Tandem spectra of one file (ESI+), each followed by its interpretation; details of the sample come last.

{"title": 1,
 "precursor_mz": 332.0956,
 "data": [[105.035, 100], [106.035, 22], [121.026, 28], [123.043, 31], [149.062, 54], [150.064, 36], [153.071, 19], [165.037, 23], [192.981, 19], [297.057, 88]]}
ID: Ion C13H18NO9+, likely [M+NH4]+ of C13H14O9; structure open. A better scan would help confirm this. Retention 32 s.
Candidates for C13H14O9 [M+NH4]+, with the chance of each: 2-benzoyloxy-3,4,5-trihydroxyhexanedioic acid, O=C(OC(C(=O)O)C(O)C(O)C(O)C(=O)O)c1ccccc1 (0.45) | O=C(OC(C(O)C(=O)O)C(O)C(O)C(=O)O)c1ccccc1 (in silico) (0.04) | not listed (0.51)
Annotated peaks: 105.035 C7H5O+ | 121.026 C7H5O2+ | 123.043 C7H7O2+ | 153.071 C12H9+ | 165.037 C5H9O6+ | 297.057 C13H13O8+ loss of H2O + NH3

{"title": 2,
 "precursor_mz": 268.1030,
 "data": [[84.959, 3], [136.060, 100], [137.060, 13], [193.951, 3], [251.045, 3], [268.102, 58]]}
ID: Ion C10H14N5O4+, likely [M+H]+ of C10H13N5O4; structure open. A better scan would help confirm this. Retention 34 s.

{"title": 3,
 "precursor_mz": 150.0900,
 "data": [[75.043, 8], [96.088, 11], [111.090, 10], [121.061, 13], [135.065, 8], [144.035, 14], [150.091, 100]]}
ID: Tentative composition C9H12NO+. A better scan would help confirm this. Retention 35 s.

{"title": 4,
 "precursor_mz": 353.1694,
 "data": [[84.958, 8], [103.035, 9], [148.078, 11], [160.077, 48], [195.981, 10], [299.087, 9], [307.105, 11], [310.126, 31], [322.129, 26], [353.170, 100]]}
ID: Tentative composition C17H25N2O6+. A better scan would help confirm this. Retention 36 s.
Annotated peaks: 160.077 C10H10NO+ | 310.126 C15H20NO6+ loss of C2H5N | 322.129 C16H20NO6+ loss of CH5N | 353.170 C17H25N2O6+ precursor

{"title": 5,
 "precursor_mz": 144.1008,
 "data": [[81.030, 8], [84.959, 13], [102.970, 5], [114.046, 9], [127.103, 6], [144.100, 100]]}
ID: Tentative composition C7H14NO2+. A better scan would help confirm this. Retention 41 s.

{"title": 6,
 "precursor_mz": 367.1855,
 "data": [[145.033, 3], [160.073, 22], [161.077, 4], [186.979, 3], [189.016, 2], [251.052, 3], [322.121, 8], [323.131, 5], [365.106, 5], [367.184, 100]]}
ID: Composition C18H27N2O6+; not identified further. A better scan would help confirm this. Retention 42 s.

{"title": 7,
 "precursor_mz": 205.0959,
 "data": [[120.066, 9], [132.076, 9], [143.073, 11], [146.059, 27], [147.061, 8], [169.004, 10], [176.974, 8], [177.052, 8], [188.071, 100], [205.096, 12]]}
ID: Ion C11H13N2O2+, likely [M+H]+ of C11H12N2O2; structure open. Retention 44 s.
Candidates for C11H12N2O2 [M+H]+, with the chance of each: Tryptophan, NC(Cc1c[nH]c2ccccc12)C(=O)O (0.29) | not listed (0.71)
Annotated peaks: 146.059 C9H8NO+ loss of C2H5NO | 188.071 C11H10NO2+ loss of NH3 | 205.096 C11H13N2O2+ precursor

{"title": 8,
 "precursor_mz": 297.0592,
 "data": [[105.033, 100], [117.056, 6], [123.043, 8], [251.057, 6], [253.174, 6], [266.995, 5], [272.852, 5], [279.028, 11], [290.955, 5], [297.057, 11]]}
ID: Ion C13H13O8+, likely [M+H]+ of C13H12O8; structure open. A better scan would help confirm this. Retention 44 s.
Candidates for C13H12O8 [M+H]+, with the chance of each: 2-(2-benzoyloxy-2-oxoethyl)-2-hydroxybutanedioic acid, O=C(O)CC(O)(CC(=O)OC(=O)c1ccccc1)C(=O)O (0.08) | 2-benzoyloxypropane-1,2,3-tricarboxylic acid, O=C(O)CC(CC(=O)O)(OC(=O)c1ccccc1)C(=O)O (0.05) | not listed (0.87)
Annotated peaks: 105.033 C7H5O+ | 117.056 C5H9O3+ | 123.043 C7H7O2+ | 251.057 C12H11O6+ loss of CH2O2 | 297.057 C13H13O8+ precursor

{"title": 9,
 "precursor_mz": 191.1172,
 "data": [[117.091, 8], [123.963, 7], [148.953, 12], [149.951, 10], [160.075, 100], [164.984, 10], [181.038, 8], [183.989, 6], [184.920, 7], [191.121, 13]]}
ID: Tentative composition C11H15N2O+. Retention 50 s.
Candidates for C11H14N2O [M+H]+, with the chance of each: N-Methylserotonin, CNCCc1c[nH]c2ccc(O)cc12 (0.18) | not listed (0.82)
Annotated peaks: 160.075 C10H10NO+ loss of CH5N

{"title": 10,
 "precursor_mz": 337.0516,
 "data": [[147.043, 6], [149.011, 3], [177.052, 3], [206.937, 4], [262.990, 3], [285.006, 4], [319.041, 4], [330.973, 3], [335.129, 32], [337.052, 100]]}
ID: Tentative composition C13H14NaO9+. Another ion of the same compound would help confirm this. Retention 52 s.

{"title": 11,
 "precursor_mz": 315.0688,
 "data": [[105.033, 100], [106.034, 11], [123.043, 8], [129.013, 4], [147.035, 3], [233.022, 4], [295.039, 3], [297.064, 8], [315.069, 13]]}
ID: Tentative composition C13H15O9+. Another ion of the same compound would help confirm this. Retention 57 s.
Annotated peaks: 105.033 C7H5O+ | 123.043 C7H7O2+ | 315.069 C13H15O9+ precursor

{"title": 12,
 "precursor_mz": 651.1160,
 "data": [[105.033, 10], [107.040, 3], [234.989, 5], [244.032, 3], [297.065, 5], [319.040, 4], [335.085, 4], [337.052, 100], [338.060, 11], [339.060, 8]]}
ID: Tentative composition C26H28NaO18+. Retention 66 s.
Annotated peaks: 105.033 C7H5O+

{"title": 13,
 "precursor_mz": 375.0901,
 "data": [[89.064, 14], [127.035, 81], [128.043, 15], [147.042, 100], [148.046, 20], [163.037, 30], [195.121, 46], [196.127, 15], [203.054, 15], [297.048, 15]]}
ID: Composition C15H19O11+; not identified further. A better scan would help confirm this. Retention 68 s.

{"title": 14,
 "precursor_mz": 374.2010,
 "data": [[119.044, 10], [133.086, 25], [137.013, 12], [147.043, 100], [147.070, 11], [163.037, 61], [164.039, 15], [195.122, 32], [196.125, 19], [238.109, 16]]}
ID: [M+NH4]+ of C14H28O10; a weak lead is OCCOCCOCCOCCOC1OC(CO)C(O)C(O)C1O or something close to it. Likely class: Organooxygen compounds. A better scan would help confirm this. Retention 72 s.
Candidates for C14H28O10 [M+NH4]+, with the chance of each: OCCOCCOCCOCCOC1OC(CO)C(O)C(O)C1O (0.61) | not listed (0.39)
Annotated peaks: 133.086 C6H13O3+ | 147.043 C9H7O2+ | 163.037 C9H7O3+ | 195.122 C8H19O5+

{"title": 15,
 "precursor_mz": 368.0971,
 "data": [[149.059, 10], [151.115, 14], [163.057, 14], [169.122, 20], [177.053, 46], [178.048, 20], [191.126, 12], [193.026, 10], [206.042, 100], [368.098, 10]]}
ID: Ion C16H18NO9+, likely [M+H]+ of C16H17NO9; structure open. A better scan would help confirm this. Retention 73 s.
Candidates for C16H17NO9 [M+H]+, with the chance of each: Xanthurenate-8-O-glucoside, O=C(O)c1cc(O)c2cccc(OC3OC(CO)C(O)C(O)C3O)c2n1 (0.17) | O=C(O)c1cc(OC2OC(CO)C(O)C(O)C2O)c2cccc(O)c2n1 (0.03) | not listed (0.80)
Annotated peaks: 149.059 C9H9O2+ | 177.053 C10H9O3+ | 178.048 C9H8NO3+ | 368.098 C16H18NO9+ precursor

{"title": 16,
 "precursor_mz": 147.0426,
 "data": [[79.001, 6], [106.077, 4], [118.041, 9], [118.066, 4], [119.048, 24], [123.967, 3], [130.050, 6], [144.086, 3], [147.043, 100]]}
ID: Tentative composition C9H7O2+. Retention 74 s.
Annotated peaks: 119.048 C8H7O+ loss of CO | 147.043 C9H7O2+ precursor

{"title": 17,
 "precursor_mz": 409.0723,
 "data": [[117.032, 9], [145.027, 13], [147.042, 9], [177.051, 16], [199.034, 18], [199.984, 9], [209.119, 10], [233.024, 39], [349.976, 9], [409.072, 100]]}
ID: [M+Na]+ of C16H18O11, probably O-Feruloylgalactaric acid, COc1cc(C=CC(=O)OC(C(=O)O)C(O)C(O)C(O)C(=O)O)ccc1O. Likely class: Organooxygen compounds. A better scan would help confirm this. Retention 74 s.
Candidates for C16H18O11 [M+Na]+, with the chance of each: O-Feruloylgalactaric acid, COc1cc(C=CC(=O)OC(C(=O)O)C(O)C(O)C(O)C(=O)O)ccc1O (0.77) | not listed (0.23)
Annotated peaks: 145.027 C9H5O2+ | 177.051 C8H10NaO3+ | 409.072 C16H18NaO11+ precursor

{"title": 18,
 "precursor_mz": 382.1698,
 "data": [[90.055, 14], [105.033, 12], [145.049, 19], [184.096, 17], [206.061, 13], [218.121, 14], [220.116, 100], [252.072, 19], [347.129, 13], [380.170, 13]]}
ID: [M+H]+ of C15H27NO10; a weak lead is CC(C)(COC1OC(CO)C(O)C(O)C1O)C(O)C(=O)NCCC(=O)O or something close to it. Likely class: Fatty Acyls. A better scan would help confirm this. Retention 75 s.
Candidates for C15H27NO10 [M+H]+, with the chance of each: CC(C)(COC1OC(CO)C(O)C(O)C1O)C(O)C(=O)NCCC(=O)O (0.21) | not listed (0.79)
Annotated peaks: 90.055 C3H8NO2+ | 105.033 C7H5O+ | 145.049 C6H9O4+ | 184.096 C9H14NO3+ | 206.061 C14H8NO+ | 220.116 C9H18NO5+ | 252.072 C8H14NO8+ | 347.129 C15H23O9+ loss of H2O + NH3

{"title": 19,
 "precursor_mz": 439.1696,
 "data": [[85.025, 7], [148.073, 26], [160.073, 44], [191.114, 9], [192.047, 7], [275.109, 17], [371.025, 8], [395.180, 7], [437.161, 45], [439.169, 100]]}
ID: Ion C20H27N2O9+, likely [M+H]+ of C20H26N2O9; structure open. A better scan would help confirm this. Retention 75 s.
Candidates for C20H26N2O9 [M+H]+, with the chance of each: CNCCc1c[nH]c2ccc(OC3OC(COC(=O)CC(=O)O)C(O)C(O)C3O)cc12 (in silico) (0.16) | not listed (0.84)
Annotated peaks: 395.180 C19H27N2O7+ loss of CO2 | 439.169 C20H27N2O9+ precursor

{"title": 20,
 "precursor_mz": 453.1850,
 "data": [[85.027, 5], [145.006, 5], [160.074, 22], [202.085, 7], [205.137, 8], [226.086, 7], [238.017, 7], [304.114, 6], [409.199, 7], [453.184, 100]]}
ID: Ion C21H29N2O9+, likely [M+H]+ of C21H28N2O9; structure open. A better scan would help confirm this. Retention 76 s.
Candidates for C21H28N2O9 [M+H]+, with the chance of each: CN(C)CCc1c[nH]c2ccc(OC3OC(COC(=O)CC(=O)O)C(O)C(O)C3O)cc12 (in silico) (0.10) | CN(C)CCc1c[nH]c2cccc(OC3OC(COC(=O)CC(=O)O)C(O)C(O)C3O)c12 (in silico) (0.05) | not listed (0.85)
Annotated peaks: 85.027 C4H5O2+ | 160.074 C10H10NO+ | 202.085 C12H12NO2+ | 226.086 C14H12NO2+ | 238.017 C6H8NO9+ | 409.199 C20H29N2O7+ loss of CO2 | 453.184 C21H29N2O9+ precursor

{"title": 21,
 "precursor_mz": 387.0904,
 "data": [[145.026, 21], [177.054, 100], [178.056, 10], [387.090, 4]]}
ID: Tentatively O-Feruloylgalactaric acid, COc1cc(C=CC(=O)OC(C(=O)O)C(O)C(O)C(O)C(=O)O)ccc1O (C16H18O11, [M+H]+). Retention 78 s.
Candidates for C16H18O11 [M+H]+, with the chance of each: O-Feruloylgalactaric acid, COc1cc(C=CC(=O)OC(C(=O)O)C(O)C(O)C(O)C(=O)O)ccc1O (0.50) | not listed (0.50)
Annotated peaks: 145.026 C9H5O2+ | 177.054 C10H9O3+ | 387.090 C16H19O11+ precursor

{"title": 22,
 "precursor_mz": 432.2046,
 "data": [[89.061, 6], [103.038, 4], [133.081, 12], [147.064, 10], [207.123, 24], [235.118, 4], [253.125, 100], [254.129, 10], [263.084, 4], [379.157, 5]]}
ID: Ion C16H34NO12+, likely [M+NH4]+ of C16H30O12; structure open. Retention 78 s.
Annotated peaks: 103.038 C4H7O3+ | 147.064 C6H11O4+ | 207.123 C9H19O5+ | 235.118 C10H19O6+ | 253.125 C10H21O7+ | 379.157 C16H27O10+ loss of 2 H2O + NH3

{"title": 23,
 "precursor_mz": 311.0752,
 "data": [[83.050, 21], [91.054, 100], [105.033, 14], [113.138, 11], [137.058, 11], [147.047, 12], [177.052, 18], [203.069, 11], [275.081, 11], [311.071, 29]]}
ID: Tentative composition C14H15O8+. Retention 81 s.
Candidates for C14H14O8 [M+H]+, with the chance of each: O=C(O)CC(O)(CC(=O)OC(=O)Cc1ccccc1)C(=O)O (0.07) | 2-hydroxy-2-(2-oxo-2-phenacyloxyethyl)butanedioic acid, O=C(O)CC(O)(CC(=O)OCC(=O)c1ccccc1)C(=O)O (0.04) | not listed (0.89)
Annotated peaks: 83.050 C5H7O+ | 91.054 C7H7+ | 105.033 C7H5O+ | 137.058 C8H9O2+ | 177.052 C10H9O3+ | 203.069 C12H11O3+ | 311.071 C14H15O8+ precursor

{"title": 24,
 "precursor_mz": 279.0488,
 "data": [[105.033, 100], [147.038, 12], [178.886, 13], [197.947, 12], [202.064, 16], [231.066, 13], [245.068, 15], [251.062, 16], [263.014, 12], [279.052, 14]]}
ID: Tentative composition C13H11O7+. Another ion of the same compound would help confirm this. Retention 83 s.

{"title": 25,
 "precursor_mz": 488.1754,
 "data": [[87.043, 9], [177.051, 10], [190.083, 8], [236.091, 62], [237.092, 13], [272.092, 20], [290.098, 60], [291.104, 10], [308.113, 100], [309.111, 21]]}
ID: Ion C21H30NO12+, likely [M+H]+ of C21H29NO12; structure open. Retention 83 s.
Annotated peaks: 87.043 C4H7O2+ | 236.091 C12H14NO4+ | 308.113 C15H18NO6+ | 309.111 C19H17O4+

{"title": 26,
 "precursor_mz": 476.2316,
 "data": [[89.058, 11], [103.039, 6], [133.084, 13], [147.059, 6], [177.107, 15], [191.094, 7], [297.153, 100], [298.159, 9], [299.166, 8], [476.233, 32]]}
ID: Tentative composition C18H38NO13+. A better scan would help confirm this. Retention 84 s.
Annotated peaks: 89.058 C4H9O2+ | 103.039 C4H7O3+ | 133.084 C6H13O3+ | 297.153 C12H25O8+ | 299.166 C12H27O8+

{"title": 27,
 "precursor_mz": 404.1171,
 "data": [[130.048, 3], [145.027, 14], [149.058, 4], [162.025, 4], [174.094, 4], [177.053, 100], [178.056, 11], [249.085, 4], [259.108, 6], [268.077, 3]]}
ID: [M+NH4]+ of C16H18O11, probably O-Feruloylgalactaric acid, COc1cc(C=CC(=O)OC(C(=O)O)C(O)C(O)C(O)C(=O)O)ccc1O. Retention 85 s.
Candidates for C16H18O11 [M+NH4]+, with the chance of each: O-Feruloylgalactaric acid, COc1cc(C=CC(=O)OC(C(=O)O)C(O)C(O)C(O)C(=O)O)ccc1O (0.77) | not listed (0.23)
Annotated peaks: 145.027 C9H5O2+ | 177.053 C10H9O3+ feruloyl acylium

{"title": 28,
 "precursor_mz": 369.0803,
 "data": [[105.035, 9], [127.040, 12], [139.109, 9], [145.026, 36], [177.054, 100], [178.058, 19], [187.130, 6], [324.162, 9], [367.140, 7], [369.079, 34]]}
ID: Tentative composition C16H17O10+. Retention 88 s.
Annotated peaks: 105.035 C7H5O+ | 127.040 C6H7O3+ | 145.026 C9H5O2+ | 177.054 C10H9O3+ | 369.079 C16H17O10+ precursor

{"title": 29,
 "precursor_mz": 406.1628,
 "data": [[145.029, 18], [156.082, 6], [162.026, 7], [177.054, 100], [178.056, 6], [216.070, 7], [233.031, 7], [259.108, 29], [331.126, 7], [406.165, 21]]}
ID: Composition C24H24NO5+; not identified further. A better scan would help confirm this. Retention 89 s.
Annotated peaks: 145.029 C9H5O2+ | 177.054 C10H9O3+ | 406.165 C24H24NO5+ precursor

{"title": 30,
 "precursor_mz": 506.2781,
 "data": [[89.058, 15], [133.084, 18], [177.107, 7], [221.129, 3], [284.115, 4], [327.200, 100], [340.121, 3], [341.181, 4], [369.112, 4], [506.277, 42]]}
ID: Ion C20H44NO13+, likely [M+NH4]+ of C20H40O13; structure open. Likely class: Organooxygen compounds. Retention 93 s.
Candidates for C20H40O13 [M+NH4]+, with the chance of each: OCCOCCOCCOCCOCCOCCOCCOC1OC(CO)C(O)C(O)C1O (in silico) (0.20) | not listed (0.80)
Annotated peaks: 89.058 C4H9O2+ | 133.084 C6H13O3+ | 327.200 C14H31O8+ | 341.181 C14H29O9+ | 506.277 C20H44NO13+ precursor

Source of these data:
Organism or sample type: Citrus sinensis
Acquired on: maXis 4G
Study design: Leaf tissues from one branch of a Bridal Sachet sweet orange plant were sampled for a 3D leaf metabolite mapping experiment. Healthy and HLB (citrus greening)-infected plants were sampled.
Sample: extract: ethanol (100%); material: leaf
Study: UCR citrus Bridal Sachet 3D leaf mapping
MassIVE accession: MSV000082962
